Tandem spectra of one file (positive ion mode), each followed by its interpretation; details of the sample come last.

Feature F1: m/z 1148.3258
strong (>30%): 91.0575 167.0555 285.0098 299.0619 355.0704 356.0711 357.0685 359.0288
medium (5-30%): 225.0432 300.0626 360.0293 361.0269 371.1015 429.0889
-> Reads as siloxane background ion. Eluted at 735 s.

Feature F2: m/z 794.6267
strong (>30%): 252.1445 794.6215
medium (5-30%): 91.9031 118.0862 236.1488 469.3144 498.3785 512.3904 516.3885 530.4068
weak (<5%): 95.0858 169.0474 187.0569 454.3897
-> Small ions: 118.0862 C5H12NO2+, 95.0858 C7H11+. No formula scored well. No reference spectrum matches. Eluted at 739 s.

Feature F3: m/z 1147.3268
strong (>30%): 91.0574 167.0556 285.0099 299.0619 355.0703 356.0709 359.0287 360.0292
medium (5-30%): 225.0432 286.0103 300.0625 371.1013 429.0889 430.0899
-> Reads as siloxane background ion. Eluted at 741 s.

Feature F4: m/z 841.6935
strong (>30%): 841.6896 [C51H94NaO7+ precursor]
medium (5-30%): 291.1942 [C16H28NaO3+] 585.4508 [C35H62NaO5+]
weak (<5%): 81.0702 [C6H9+] 95.0856 [C7H11+] 107.0858 [C8H11+] 156.0858 264.2051 334.9075 453.5225 838.5395
-> Ion formula probably C51H94NaO7+. Eluted at 745 s.

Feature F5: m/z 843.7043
strong (>30%): 843.7038 [C51H96NaO7+ precursor]
medium (5-30%): 95.0857 [C7H11+] 587.4639 [C35H64NaO5+] 617.5194
weak (<5%): 81.0700 [C6H9+] 81.9707 91.9040 109.1009 [C8H13+] 135.1172 [C10H15+] 137.9993 252.0166 293.2079 [C16H30NaO3+] 649.6642 707.3699
-> Ion formula probably C51H96NaO7+. Eluted at 782 s.

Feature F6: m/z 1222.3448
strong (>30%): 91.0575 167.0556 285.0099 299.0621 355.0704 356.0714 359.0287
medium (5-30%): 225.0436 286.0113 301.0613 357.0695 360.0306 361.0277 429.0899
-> Reads as siloxane background ion. Eluted at 788 s.

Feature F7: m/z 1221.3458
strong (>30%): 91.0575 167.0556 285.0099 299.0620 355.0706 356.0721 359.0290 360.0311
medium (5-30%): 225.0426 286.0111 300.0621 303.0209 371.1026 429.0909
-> Reads as siloxane background ion. Eluted at 788 s.

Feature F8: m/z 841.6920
strong (>30%): 841.6892 [C51H94NaO7+ precursor]
medium (5-30%): 291.1935 [C16H28NaO3+] 585.4517 [C35H62NaO5+]
weak (<5%): 81.0701 [C6H9+] 91.9031 95.0858 [C7H11+] 109.1013 [C8H13+] 187.0299 267.7016 277.9627 293.2114 [C18H29O3+] 419.0910 566.5665 629.2433
-> Ion formula probably C51H94NaO7+. Eluted at 793 s.

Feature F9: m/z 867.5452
strong (>30%): 533.2546 [C33H33N4O3+] 592.2697 [C35H36N4O5+•] 593.2762 [C35H37N4O5+] 867.5378 [C55H71N4O5+ precursor]
medium (5-30%): 81.0698 [C6H9+] 459.2180
weak (<5%): 128.1090 159.1962 385.1027
-> Ion formula probably C55H71N4O5+. Eluted at 810 s.

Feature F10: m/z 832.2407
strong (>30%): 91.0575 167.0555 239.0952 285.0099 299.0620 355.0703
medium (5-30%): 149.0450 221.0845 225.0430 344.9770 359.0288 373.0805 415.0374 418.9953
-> Reads as siloxane background ion. Eluted at 817 s.

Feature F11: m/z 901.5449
strong (>30%): 545.2188 [C33H29N4O4+] 605.2398 [C35H33N4O6+]
medium (5-30%): 499.2139 517.2219 529.2253 573.2127 [C34H29N4O5+] 623.2509 [C35H35N4O7+]
weak (<5%): 91.9038 527.2074 555.2061 563.2273 595.2549 622.2435 873.5532
-> Ion C55H73N4O7+, likely [M+H]+ of C55H72N4O7; structure open. Eluted at 820 s.
Chance of each structure for C55H72N4O7 [M+H]+: C=Cc1c(C)c2cc3nc(c4c5[nH]c(cc6nc(cc1[nH]2)C(C=O)=C6CC)c(C)c5C(=O)C4(O)C(=O)OC)C(CCC(=O)OCC=C(C)CCCC(C)CCCC(C)CCCC(C)C)C3C: 0.30 | C=Cc1c(C)c2cc3nc(c4c5[nH]c(cc6nc(cc1[nH]2)C(C=O)=C6CC)c(C)c5C(=O)C4C(=O)OC)C(CCC(=O)OCC=C(C)CCCC(C)CCCC(C)CCCC(C)C)C3(C)O (in silico): 0.03 | none of these: 0.67

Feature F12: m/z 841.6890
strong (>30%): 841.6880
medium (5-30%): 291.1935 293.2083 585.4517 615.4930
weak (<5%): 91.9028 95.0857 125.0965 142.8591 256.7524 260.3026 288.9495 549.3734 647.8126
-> Small ions: 125.0965 C8H13O+, 95.0857 C7H11+. No formula scored well. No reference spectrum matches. Eluted at 822 s.

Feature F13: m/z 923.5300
strong (>30%): 551.2059 645.2327 923.5306 [C55H72N4NaO7+ precursor]
medium (5-30%): 91.9030 226.9513 569.2153 [C33H30N4NaO4+] 595.1971 [C34H28N4NaO5+] 601.2436 627.2223 [C35H32N4NaO6+]
weak (<5%): 158.9642 425.9667 567.2028 818.6259 847.2192
-> Ion C55H72N4NaO7+, likely [M+Na]+ of C55H72N4O7; structure open. This ion alone may not settle the call. Eluted at 823 s.

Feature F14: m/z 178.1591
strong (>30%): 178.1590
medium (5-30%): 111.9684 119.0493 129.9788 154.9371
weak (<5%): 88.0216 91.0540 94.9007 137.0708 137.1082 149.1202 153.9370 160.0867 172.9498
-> Ion formula probably C12H20N+. Eluted at 825 s.

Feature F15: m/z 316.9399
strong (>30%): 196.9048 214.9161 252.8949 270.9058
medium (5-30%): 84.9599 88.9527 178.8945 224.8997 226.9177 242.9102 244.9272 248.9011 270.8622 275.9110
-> Reads as inorganic or metal-containing ion. Eluted at 827 s.

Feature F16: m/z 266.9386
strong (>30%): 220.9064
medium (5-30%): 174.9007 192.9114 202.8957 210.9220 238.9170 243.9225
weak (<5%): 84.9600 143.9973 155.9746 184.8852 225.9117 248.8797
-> Reads as inorganic or metal-containing ion. Eluted at 827 s.

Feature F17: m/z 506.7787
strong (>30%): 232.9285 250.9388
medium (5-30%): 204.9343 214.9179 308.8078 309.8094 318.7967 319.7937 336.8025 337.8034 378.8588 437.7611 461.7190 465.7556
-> Reads as inorganic or metal-containing ion. Eluted at 829 s.

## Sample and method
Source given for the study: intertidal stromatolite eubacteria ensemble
MS platform: Q Exactive
Preparation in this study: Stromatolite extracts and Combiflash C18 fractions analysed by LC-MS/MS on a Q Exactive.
Study design: Stromatolite samples from an intertidal pool were profiled by LC-MS/MS for natural products. Four subsamples (flags) were extracted, and one bulk extract was separated into C18 flash chromatography fractions.
Sample: setting: intertidal pool; flag: 1; material: stromatolite
Dataset: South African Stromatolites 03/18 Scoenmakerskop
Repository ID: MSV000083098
